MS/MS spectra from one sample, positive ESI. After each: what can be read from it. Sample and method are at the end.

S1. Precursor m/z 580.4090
95.0859[13] C7H11+|97.0645[18] C6H9O+
104.1072[54] C5H14NO+|115.0753[10] C6H11O2+
122.0249[9] C6H4NO2+|184.0738[100] C5H15NO4P+
194.2013[8]|204.8799[11]
206.9346[9]|304.8383[11]
322.2602[9]|337.0247[9]
393.0849[20]|498.4907[10]
522.3581[23] C26H53NO7P+ loss of C2H6N2|524.2451[13]
Interpretation: Best ion formula, uncertain: C28H59N3O7P+. A better scan would help confirm this. Estimated probability 0.72. Retention time: 7.8 min.

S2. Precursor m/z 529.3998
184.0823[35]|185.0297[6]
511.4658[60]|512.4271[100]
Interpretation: Best ion formula, uncertain: C32H53N2O4+. A better scan would help confirm this. Some main peaks are unassigned, so the spectrum may be mixed. Retention time: 7.8 min.

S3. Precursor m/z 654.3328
104.8463[3]|136.0070[3]
146.0692[3]|184.0739[14] C5H15NO4P+
239.0752[3]|271.3017[3]
280.2411[3]|289.7530[3]
393.0872[10] C15H23O8P2+|418.4071[3]
419.1343[3]|424.4154[3]
449.1016[3]|525.1799[27] C25H35O8P2+
548.9679[3]|556.9766[3]
581.2435[100] C29H43O8P2+ loss of C4H11N|598.2710[4]
605.3695[3]|610.6028[3]
637.3090[44] C33H51O8P2+ loss of NH3
Interpretation: Best ion formula, uncertain: C33H54NO8P2+. Estimated probability 0.58. Retention time: 7.9 min.
Chance of each structure for C33H50O8P2 [M+NH4]+: CC(C)(C)c1ccc(OP2(=O)OCC3(CO2)COP(=O)(Oc2ccc(C(C)(C)C)cc2C(C)(C)C)OC3)c(C(C)(C)C)c1, p=33%; something else, p=67%

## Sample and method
Instrument: LTQ Velos ETD
Run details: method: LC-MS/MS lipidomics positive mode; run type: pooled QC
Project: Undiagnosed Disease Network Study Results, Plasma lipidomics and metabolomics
